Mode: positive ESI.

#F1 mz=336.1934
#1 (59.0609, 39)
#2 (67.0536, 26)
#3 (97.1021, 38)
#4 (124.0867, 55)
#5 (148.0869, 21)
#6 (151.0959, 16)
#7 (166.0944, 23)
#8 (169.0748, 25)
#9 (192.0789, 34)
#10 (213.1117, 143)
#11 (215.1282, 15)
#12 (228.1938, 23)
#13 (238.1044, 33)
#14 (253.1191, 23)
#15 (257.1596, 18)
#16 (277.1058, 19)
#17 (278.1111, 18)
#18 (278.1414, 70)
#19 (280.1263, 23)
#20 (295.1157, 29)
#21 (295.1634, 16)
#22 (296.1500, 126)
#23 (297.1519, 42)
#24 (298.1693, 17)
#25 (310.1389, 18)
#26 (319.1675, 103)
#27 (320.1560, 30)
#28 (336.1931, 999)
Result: Ion formula probably C18H22N7+. Eluted at 11.4 min.

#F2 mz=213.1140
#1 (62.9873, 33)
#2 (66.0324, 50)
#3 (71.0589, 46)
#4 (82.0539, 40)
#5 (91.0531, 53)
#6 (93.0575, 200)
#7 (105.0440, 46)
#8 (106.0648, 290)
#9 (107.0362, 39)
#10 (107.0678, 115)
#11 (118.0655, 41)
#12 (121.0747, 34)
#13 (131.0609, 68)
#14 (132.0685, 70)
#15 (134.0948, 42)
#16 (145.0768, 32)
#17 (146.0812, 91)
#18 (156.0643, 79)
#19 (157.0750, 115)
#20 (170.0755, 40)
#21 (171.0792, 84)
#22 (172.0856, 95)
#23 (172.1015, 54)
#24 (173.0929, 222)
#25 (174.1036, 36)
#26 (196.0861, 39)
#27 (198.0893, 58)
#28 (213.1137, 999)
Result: Ion formula probably C12H13N4+. Eluted at 11.4 min.

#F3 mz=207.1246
#1 (69.0451, 43) "C3H5N2+"
#2 (84.0438, 61) "C4H6NO+"
#3 (124.0862, 86) "C6H10N3+ loss of C4H5NO"
#4 (148.0872, 70) "C8H10N3+ loss of C2H5NO"
#5 (150.0600, 56)
#6 (150.1015, 43)
#7 (165.1136, 999) "C8H13N4+ loss of C2H2O"
#8 (166.0997, 293)
#9 (168.0854, 52)
#10 (168.1099, 49)
#11 (190.0980, 85) "C10H12N3O+ loss of NH3"
#12 (191.0932, 53) "C9H11N4O+ loss of CH4"
#13 (193.1073, 42) "C9H13N4O+ loss of CH2"
#14 (207.1249, 423) "C10H15N4O+ precursor"
Result: Likely formula C10H14N4O ([M+H]+, ion C10H15N4O+). Confidence 0.81. Eluted at 11.5 min.

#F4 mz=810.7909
#1 (59.0607, 47)
#2 (85.1020, 65) "C6H13+"
#3 (242.1439, 55)
#4 (481.4618, 196) "C31H61O3+"
#5 (509.4920, 123) "C33H65O3+"
#6 (510.4915, 75)
#7 (537.4858, 44)
#8 (537.5256, 999) "C35H69O3+"
#9 (538.4829, 55)
#10 (538.5275, 256)
#11 (551.5007, 121)
#12 (565.5516, 104)
#13 (593.5908, 93)
#14 (794.7676, 56)
#15 (795.7653, 58)
Result: Likely formula C51H100O5 ([M+NH4]+, ion C51H104NO5+). Likely class: Glycerolipids. Confidence 0.82. Eluted at 11.5 min.

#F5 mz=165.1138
#1 (53.0380, 72) "C4H5+"
#2 (54.0339, 110) "C3H4N+"
#3 (55.0405, 42)
#4 (57.0446, 51) "C2H5N2+"
#5 (58.0635, 52)
#6 (66.0336, 999) "C4H4N+ loss of C4H9N3"
#7 (67.0283, 163) "C3H3N2+ loss of C5H10N2"
#8 (67.0374, 142)
#9 (68.0471, 62)
#10 (78.0338, 61) "C5H4N+ loss of C3H9N3"
#11 (79.0549, 50) "C6H7+ loss of C2H6N4"
#12 (80.0498, 188) "C5H6N+ loss of C3H7N3"
#13 (83.0602, 224) "C4H7N2+ loss of C4H6N2"
#14 (93.0567, 44)
#15 (95.0594, 74) "C5H7N2+ loss of C3H6N2"
#16 (96.0682, 97)
#17 (107.0597, 669) "C6H7N2+ loss of C2H6N2"
#18 (108.0644, 113)
#19 (109.0765, 58) "C6H9N2+ loss of C2H4N2"
#20 (110.0829, 49)
#21 (122.0722, 101) "C6H8N3+ loss of C2H5N"
#22 (123.0789, 247) "C6H9N3+•"
#23 (124.0860, 282) "C6H10N3+ loss of C2H3N"
#24 (125.0863, 50)
#25 (147.0908, 48)
#26 (149.0895, 56)
Result: Likely formula C8H12N4 ([M+H]+, ion C8H13N4+). Confidence 0.85. Eluted at 11.3 min.
Ranked candidates for C8H12N4 [M+H]+: 5% N-[(E)-ethylideneamino]-4,6-dimethylpyrimidin-2-amine, CC=NNc1nc(C)cc(C)n1 | 4% N-[(Z)-ethylideneamino]-2,6-dimethylpyrimidin-4-amine, CC=NNc1cc(C)nc(C)n1 | 3% N'-(4,6-dimethylpyrimidin-2-yl)ethanimidamide, CC(N)=Nc1nc(C)cc(C)n1 | 88% something else

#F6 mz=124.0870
#1 (55.0538, 8) "C4H7+ loss of C2H3N3"
#2 (59.0599, 65) "C2H7N2+ loss of C4H3N"
#3 (66.0328, 12)
#4 (83.0601, 81) "C4H7N2+ loss of C2H3N"
#5 (84.0443, 35)
#6 (84.0547, 51) "C3H6N3+ loss of C3H4"
#7 (84.0804, 10) "C5H10N+ loss of CN2"
#8 (84.9586, 8)
#9 (85.0510, 8)
#10 (85.0752, 7) "C4H9N2+ loss of C2HN"
#11 (96.0450, 12)
#12 (107.0598, 27) "C6H7N2+ loss of NH3"
#13 (108.0595, 22)
#14 (108.0793, 7)
#15 (109.0758, 23)
#16 (110.0843, 6)
#17 (124.0870, 999) "C6H10N3+ precursor"
Result: The ion is C6H10N3+. Likely class: Diazines. A better scan would help confirm this. Confidence 0.98. Eluted at 11.3 min.

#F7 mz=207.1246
#1 (84.9591, 48)
#2 (124.0869, 201) "C6H10N3+ loss of C4H5NO"
#3 (125.9854, 41)
#4 (148.0870, 95) "C8H10N3+ loss of C2H5NO"
#5 (149.0727, 47)
#6 (150.0702, 68)
#7 (165.1137, 999) "C8H13N4+ loss of C2H2O"
#8 (166.0974, 327) "C8H12N3O+ loss of C2H3N"
#9 (166.1160, 249)
#10 (167.0997, 49)
#11 (190.0953, 71)
#12 (190.1313, 58)
#13 (207.1239, 648) "C10H15N4O+ precursor"
Result: The ion is C10H15N4O+. A better scan would help confirm this. Confidence 0.95. Eluted at 11.5 min.

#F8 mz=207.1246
#1 (57.0443, 102) "C2H5N2+"
#2 (59.0596, 186) "C2H7N2+"
#3 (65.0381, 92) "C5H5+"
#4 (66.0337, 473) "C4H4N+"
#5 (67.0360, 182)
#6 (82.0649, 127) "C5H8N+"
#7 (83.0595, 548) "C4H7N2+"
#8 (84.0428, 129)
#9 (84.0642, 164)
#10 (84.9604, 105)
#11 (96.0620, 80)
#12 (106.0662, 70)
#13 (107.0588, 467)
#14 (108.0566, 261) "C7H8O+•"
#15 (110.0949, 108)
#16 (111.0900, 121)
#17 (122.0721, 69) "C6H8N3+ loss of C4H7NO"
#18 (123.0749, 87)
#19 (124.0868, 999) "C6H10N3+ loss of C4H5NO"
#20 (125.0892, 191)
#21 (148.0853, 463)
#22 (150.1019, 112) "C8H12N3+ loss of C2H3NO"
#23 (151.0854, 171)
#24 (164.0446, 84)
#25 (164.1466, 87)
#26 (165.1134, 298) "C8H13N4+ loss of C2H2O"
#27 (166.0954, 115)
#28 (166.1135, 115)
Result: Ion formula probably C10H15N4O+. Confidence 0.57. Eluted at 11.5 min.

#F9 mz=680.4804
#1 (57.0696, 86) "C4H9+"
#2 (73.0640, 99) "C4H9O+"
#3 (89.0579, 94)
#4 (111.1160, 79) "C8H15+"
#5 (307.1138, 48)
#6 (383.1382, 74)
#7 (397.9806, 55)
#8 (495.2655, 386) "C30H40O4P+"
#9 (496.2705, 162)
#10 (512.2458, 53)
#11 (551.3287, 999) "C34H48O4P+"
#12 (552.3327, 286)
#13 (553.3378, 63)
#14 (603.6087, 60)
#15 (607.3878, 511)
#16 (608.3928, 385)
#17 (609.3998, 83)
#18 (663.4521, 333) "C42H64O4P+ loss of NH3"
#19 (664.4556, 123)
#20 (665.4604, 62)
Result: Likely Tris(2,4-di-tert-butylphenyl)phosphate, CC(C)(C)c1ccc(OP(=O)(Oc2ccc(C(C)(C)C)cc2C(C)(C)C)Oc2ccc(C(C)(C)C)cc2C(C)(C)C)c(C(C)(C)C)c1 or a close isomer (C42H63O4P, [M+NH4]+). Likely class: Organic phosphoric acids and derivatives. Confidence 0.83. Eluted at 11.4 min.
Ranked candidates for C42H63O4P [M+NH4]+: 39% Tris(2,4-di-tert-butylphenyl)phosphate, CC(C)(C)c1ccc(OP(=O)(Oc2ccc(C(C)(C)C)cc2C(C)(C)C)Oc2ccc(C(C)(C)C)cc2C(C)(C)C)c(C(C)(C)C)c1 | 61% something else

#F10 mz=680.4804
#1 (309.2798, 43)
#2 (607.3932, 70) "C38H56O4P+ loss of C4H11N"
#3 (608.3922, 56)
#4 (663.4539, 999) "C42H64O4P+ loss of NH3"
#5 (664.4590, 449)
#6 (665.4608, 109)
Result: [M+NH4]+ of C42H63O4P, probably Tris(2,4-di-tert-butylphenyl)phosphate, CC(C)(C)c1ccc(OP(=O)(Oc2ccc(C(C)(C)C)cc2C(C)(C)C)Oc2ccc(C(C)(C)C)cc2C(C)(C)C)c(C(C)(C)C)c1. Likely class: Organic phosphoric acids and derivatives. A better scan would help confirm this. Confidence 0.75. Eluted at 11.4 min.
Ranked candidates for C42H63O4P [M+NH4]+: 75% Tris(2,4-di-tert-butylphenyl)phosphate, CC(C)(C)c1ccc(OP(=O)(Oc2ccc(C(C)(C)C)cc2C(C)(C)C)Oc2ccc(C(C)(C)C)cc2C(C)(C)C)c(C(C)(C)C)c1 | 25% something else

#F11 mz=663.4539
#1 (57.0689, 328) "C4H9+"
#2 (83.0846, 95) "C6H11+"
#3 (87.0456, 78)
#4 (89.0595, 97)
#5 (111.0432, 161)
#6 (177.1088, 147)
#7 (233.1843, 57)
#8 (273.2025, 75)
#9 (276.1660, 57)
#10 (307.1080, 137) "C16H20O4P+"
#11 (321.2455, 58)
#12 (327.0749, 66)
#13 (383.1400, 75) "C22H24O4P+"
#14 (384.1386, 44)
#15 (385.3460, 51) "C27H45O+"
#16 (439.2017, 159) "C26H32O4P+"
#17 (440.2126, 79)
#18 (441.2255, 81)
#19 (495.2653, 923) "C30H40O4P+"
#20 (496.1272, 44)
#21 (496.2688, 758)
#22 (497.2897, 58)
#23 (499.3515, 46)
#24 (551.3283, 999) "C34H48O4P+"
#25 (552.3292, 430)
#26 (607.3896, 434) "C38H56O4P+ loss of C4H8"
#27 (608.3945, 144)
#28 (609.4005, 44)
Result: Likely Tris(2,4-di-tert-butylphenyl)phosphate, CC(C)(C)c1ccc(OP(=O)(Oc2ccc(C(C)(C)C)cc2C(C)(C)C)Oc2ccc(C(C)(C)C)cc2C(C)(C)C)c(C(C)(C)C)c1 or a close isomer (C42H63O4P, [M+H]+). Likely class: Organic phosphoric acids and derivatives. Confidence 0.72. Eluted at 11.2 min.
Ranked candidates for C42H63O4P [M+H]+: 40% Tris(2,4-di-tert-butylphenyl)phosphate, CC(C)(C)c1ccc(OP(=O)(Oc2ccc(C(C)(C)C)cc2C(C)(C)C)Oc2ccc(C(C)(C)C)cc2C(C)(C)C)c(C(C)(C)C)c1 | 60% something else

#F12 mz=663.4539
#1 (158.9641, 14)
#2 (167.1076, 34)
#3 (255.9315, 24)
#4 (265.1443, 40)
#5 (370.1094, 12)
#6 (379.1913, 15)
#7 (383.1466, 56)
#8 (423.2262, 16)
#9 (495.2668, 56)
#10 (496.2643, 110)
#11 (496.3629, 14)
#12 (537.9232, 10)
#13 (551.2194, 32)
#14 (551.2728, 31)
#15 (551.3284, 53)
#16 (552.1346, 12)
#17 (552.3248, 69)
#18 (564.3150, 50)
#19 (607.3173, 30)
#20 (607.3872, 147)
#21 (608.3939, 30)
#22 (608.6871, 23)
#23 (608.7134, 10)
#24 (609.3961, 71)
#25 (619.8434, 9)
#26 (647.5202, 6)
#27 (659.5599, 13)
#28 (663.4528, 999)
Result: The ion is C42H64O4P+. Eluted at 11.2 min.

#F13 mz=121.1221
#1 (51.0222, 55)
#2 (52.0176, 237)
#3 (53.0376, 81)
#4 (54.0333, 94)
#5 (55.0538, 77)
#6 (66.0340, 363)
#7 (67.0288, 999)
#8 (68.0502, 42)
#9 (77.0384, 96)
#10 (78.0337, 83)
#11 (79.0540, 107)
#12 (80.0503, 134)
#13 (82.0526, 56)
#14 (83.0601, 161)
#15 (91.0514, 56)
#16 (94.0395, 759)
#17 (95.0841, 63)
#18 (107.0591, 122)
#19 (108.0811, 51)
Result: Unassigned. Eluted at 11.2 min.

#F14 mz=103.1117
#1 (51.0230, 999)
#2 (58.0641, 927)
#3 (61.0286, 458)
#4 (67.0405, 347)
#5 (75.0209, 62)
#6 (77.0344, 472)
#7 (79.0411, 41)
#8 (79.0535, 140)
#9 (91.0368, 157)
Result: Ion formula probably C6H15O+. A better scan would help confirm this. Much of the strong signal is not assigned to this ion. Eluted at 11.2 min.

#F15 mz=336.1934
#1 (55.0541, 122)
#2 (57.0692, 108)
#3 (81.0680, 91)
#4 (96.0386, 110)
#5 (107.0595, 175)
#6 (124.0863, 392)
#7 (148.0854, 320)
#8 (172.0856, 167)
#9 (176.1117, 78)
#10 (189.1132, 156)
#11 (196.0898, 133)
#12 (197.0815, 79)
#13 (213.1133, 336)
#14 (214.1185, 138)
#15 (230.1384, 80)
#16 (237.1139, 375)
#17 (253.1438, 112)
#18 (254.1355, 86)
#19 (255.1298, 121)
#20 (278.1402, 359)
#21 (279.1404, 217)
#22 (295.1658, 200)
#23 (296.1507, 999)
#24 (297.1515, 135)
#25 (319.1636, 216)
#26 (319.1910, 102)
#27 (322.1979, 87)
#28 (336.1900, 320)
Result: By mass alone: 124.0863 C6H10N3+, 55.0541 C4H7+. Eluted at 11.4 min.

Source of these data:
Species: Mus musculus
Study design: Metabolite profiles of mouse gastric antrum and corpus tissue are compared with their isolated glands. The design supports comparing antrum with corpus, and each tissue with its isolated glands.
This injection: material: gastric corpus isolated glands; method: lipidomics CSH positive MS/MS
Title: Metabolomics Workbench ST000354 - GNPS - Metabolite comparison of mouse gastric tissue and glands
